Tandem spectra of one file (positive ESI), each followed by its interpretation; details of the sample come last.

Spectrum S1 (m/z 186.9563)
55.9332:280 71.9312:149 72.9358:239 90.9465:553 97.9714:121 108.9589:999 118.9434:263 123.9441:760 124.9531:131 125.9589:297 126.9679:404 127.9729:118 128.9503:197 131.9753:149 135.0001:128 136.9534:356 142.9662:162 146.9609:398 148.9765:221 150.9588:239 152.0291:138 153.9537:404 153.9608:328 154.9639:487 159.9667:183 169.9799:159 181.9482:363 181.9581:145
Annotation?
Reads as inorganic or metal-containing ion. Confidence 0.80. It comes off at 33 s.

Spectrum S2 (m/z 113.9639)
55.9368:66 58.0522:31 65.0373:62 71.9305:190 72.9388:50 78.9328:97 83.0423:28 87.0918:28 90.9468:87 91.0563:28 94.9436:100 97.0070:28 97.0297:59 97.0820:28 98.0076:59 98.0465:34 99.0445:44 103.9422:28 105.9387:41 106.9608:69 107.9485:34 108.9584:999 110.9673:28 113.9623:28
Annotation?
Reads as inorganic or metal-containing ion. Confidence 0.80. It comes off at 25 s.

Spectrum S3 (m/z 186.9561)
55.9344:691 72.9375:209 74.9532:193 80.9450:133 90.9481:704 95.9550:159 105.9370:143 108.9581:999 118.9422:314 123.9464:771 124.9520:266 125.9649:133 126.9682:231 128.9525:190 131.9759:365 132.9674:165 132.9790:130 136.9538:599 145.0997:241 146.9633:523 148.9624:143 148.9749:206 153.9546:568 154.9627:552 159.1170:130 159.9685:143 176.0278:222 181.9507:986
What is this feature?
Reads as inorganic or metal-containing ion. Confidence 0.65. It comes off at 34 s.

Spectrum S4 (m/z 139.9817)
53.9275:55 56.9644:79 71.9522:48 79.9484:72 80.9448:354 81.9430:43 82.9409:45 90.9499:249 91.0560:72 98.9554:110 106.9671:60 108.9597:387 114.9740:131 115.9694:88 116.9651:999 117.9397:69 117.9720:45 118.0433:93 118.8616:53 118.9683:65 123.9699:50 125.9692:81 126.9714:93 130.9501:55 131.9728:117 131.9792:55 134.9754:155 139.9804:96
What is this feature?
Reads as inorganic or metal-containing ion. Confidence 0.65. It comes off at 30 s.

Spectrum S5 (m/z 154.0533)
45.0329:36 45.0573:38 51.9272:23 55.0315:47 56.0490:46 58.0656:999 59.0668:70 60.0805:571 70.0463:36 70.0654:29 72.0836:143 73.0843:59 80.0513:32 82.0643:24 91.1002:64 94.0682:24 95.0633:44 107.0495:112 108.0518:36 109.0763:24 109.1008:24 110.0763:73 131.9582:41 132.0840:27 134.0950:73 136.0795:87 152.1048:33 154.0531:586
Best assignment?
Best ion formula, uncertain: C4H12NO3S+. Confidence 0.80. It comes off at 49 s.
Annotated peaks: 56.0490: C3H6N+; 58.0656: C3H8N+; 60.0805: C3H10N+; 154.0531: C4H12NO3S+ (precursor)

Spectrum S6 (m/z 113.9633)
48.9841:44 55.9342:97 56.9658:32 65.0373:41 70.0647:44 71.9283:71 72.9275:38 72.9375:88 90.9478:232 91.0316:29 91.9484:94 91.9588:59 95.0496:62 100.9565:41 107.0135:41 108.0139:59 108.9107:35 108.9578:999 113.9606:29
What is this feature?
Reads as inorganic or metal-containing ion. Confidence 0.80. It comes off at 27 s.

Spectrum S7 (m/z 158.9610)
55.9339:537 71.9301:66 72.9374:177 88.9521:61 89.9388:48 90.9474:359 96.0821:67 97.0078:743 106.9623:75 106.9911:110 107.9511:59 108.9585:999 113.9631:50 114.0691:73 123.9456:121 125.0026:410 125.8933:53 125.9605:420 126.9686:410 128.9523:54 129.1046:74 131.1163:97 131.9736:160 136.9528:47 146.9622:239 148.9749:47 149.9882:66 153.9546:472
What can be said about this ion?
Reads as inorganic or metal-containing ion. Confidence 0.80. It comes off at 31 s.

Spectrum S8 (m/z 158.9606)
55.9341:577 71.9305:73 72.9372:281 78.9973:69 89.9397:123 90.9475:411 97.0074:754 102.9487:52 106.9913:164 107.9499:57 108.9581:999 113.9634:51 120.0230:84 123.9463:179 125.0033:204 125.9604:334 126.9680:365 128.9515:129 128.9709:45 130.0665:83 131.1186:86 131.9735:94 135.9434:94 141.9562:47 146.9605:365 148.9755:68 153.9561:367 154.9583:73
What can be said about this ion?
Reads as inorganic or metal-containing ion. Confidence 0.80. It comes off at 32 s.

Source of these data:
Organism or sample type: Dictyotales
Acquired on: UHPLC-ESI-MS qTof
Preparation in this study: Algal samples extracted, analysed by UHPLC-ESI-qTOF MS/MS.
Study: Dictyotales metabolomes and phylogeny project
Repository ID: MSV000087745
